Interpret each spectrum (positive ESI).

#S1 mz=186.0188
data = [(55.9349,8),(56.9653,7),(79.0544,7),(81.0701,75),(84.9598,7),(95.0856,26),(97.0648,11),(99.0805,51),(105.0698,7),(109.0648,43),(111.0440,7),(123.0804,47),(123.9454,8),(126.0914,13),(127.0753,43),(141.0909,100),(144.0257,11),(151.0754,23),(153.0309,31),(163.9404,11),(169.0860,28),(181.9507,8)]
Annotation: No confident formula. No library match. RT 45 s.

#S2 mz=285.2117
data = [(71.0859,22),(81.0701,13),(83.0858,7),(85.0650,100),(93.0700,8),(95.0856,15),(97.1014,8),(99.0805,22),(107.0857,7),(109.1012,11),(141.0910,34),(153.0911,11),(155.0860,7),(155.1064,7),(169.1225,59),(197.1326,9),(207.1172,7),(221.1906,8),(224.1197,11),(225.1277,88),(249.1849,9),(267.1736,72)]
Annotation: Low-mass fragments fit 83.0858 C6H11+, 81.0701 C6H9+, 71.0859 C5H11+. No confident formula. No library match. RT 288 s.

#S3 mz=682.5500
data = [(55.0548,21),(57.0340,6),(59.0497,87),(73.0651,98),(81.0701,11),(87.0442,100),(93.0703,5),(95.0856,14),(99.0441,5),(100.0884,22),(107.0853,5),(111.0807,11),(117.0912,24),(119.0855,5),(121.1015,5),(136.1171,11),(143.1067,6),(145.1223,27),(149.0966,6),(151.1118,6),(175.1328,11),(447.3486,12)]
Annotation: Low-mass fragments fit 87.0442 C4H7O2+, 73.0651 C4H9O+, 59.0497 C3H7O+. No confident formula. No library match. RT 418 s.

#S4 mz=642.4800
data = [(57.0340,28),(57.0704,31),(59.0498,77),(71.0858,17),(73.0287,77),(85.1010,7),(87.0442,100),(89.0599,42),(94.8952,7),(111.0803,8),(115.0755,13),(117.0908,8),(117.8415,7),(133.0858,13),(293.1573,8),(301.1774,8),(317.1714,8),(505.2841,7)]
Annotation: C32H68NO11+; most likely C32H64O11 as [M+NH4]+. No structure assigned. This scan alone may not settle the call. RT 454 s.
Ranked candidates for C32H64O11 [M+NH4]+: CCCCCCCCCCCCCOCCOCCOCCOCCOCCOCCOCCOCCOCCOC=O (in silico), p=0.11 | CCCCCCCCCCCCCOCCOCCOCCOCCOCCOCCOCCOCCOCCC(=O)O, p=0.04 | not listed, p=0.85

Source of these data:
Organism: Homo sapiens
Mass spectrometer: Q Exactive
Study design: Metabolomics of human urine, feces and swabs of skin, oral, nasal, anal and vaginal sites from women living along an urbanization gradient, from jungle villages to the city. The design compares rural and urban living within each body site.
This injection: extract: ethanol-water (9:1); clinical group: healthy; method: C18 positive ESI, Q Exactive; material: nasal cavity
Study: Amerindians UrbanizationGradient
Repository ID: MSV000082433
